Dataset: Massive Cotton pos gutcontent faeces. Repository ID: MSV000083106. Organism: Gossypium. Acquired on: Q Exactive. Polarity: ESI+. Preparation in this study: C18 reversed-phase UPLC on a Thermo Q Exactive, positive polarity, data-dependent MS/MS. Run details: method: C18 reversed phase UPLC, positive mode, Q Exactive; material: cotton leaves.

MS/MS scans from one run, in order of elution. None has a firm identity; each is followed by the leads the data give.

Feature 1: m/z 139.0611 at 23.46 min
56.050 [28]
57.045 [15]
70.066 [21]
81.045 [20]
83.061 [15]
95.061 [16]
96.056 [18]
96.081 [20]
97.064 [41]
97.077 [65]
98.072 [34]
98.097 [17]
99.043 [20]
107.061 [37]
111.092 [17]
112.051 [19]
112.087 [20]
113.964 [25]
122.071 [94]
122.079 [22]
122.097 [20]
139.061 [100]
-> Mass differences fit HCN to 112.051, HNCO to 96.056. Small ions: 112.051 C4H6N3O+, 96.056 C4H6N3+, 95.061 C5H7N2+, 83.061 C4H7N2+, 81.045 C4H5N2+, 70.066 C4H8N+, 57.045 C2H5N2+, 56.050 C3H6N+. Possible markers: 70.066 (proline immonium). No confident formula. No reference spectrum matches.

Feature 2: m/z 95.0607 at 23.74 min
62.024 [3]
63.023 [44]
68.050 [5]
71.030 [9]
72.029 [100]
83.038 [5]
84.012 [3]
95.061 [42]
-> The ion is C5H7N2+. This scan alone may not settle the call. Some main peaks are unassigned, so the spectrum may be mixed.

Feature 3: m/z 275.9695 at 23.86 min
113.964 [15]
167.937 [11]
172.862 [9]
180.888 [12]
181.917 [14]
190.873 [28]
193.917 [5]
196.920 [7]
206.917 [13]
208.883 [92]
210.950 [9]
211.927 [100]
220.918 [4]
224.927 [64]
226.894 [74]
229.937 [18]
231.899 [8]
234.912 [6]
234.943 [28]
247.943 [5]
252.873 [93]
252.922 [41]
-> Reads as inorganic or metal-containing ion.

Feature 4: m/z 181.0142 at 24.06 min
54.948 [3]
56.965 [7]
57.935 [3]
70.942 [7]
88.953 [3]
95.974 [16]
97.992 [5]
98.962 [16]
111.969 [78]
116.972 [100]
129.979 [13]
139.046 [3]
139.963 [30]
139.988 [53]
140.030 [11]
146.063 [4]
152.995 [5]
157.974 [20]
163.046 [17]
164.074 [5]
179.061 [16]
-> Reads as inorganic or metal-containing ion.

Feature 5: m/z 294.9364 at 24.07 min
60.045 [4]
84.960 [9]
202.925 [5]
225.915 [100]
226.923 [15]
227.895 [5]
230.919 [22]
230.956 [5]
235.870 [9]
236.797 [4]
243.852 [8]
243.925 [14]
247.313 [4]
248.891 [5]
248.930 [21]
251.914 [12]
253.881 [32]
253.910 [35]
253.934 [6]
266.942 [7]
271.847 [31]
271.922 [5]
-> Reads as inorganic or metal-containing ion.

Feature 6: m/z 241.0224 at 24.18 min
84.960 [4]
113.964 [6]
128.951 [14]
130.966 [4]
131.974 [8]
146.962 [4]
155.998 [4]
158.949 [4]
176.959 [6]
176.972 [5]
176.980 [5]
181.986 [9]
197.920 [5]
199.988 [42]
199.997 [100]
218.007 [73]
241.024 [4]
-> Reads as inorganic or metal-containing ion.

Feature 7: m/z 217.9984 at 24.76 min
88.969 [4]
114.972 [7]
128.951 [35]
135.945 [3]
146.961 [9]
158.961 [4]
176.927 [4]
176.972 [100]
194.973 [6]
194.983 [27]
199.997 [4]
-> Reads as inorganic or metal-containing ion.

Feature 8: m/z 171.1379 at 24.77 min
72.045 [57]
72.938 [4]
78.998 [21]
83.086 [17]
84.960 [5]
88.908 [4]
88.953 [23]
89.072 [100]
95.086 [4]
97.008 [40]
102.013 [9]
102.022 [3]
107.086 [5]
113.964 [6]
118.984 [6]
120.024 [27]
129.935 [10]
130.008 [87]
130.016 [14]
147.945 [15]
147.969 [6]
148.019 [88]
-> Likely formula C10H18O2 ([M+H]+, ion C10H19O2+). Some main peaks are unassigned, so the spectrum may be mixed.

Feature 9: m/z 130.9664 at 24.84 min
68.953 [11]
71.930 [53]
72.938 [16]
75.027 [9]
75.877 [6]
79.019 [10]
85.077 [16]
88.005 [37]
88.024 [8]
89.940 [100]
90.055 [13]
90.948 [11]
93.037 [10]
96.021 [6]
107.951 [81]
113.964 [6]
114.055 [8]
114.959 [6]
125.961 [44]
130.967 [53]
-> Reads as inorganic or metal-containing ion.
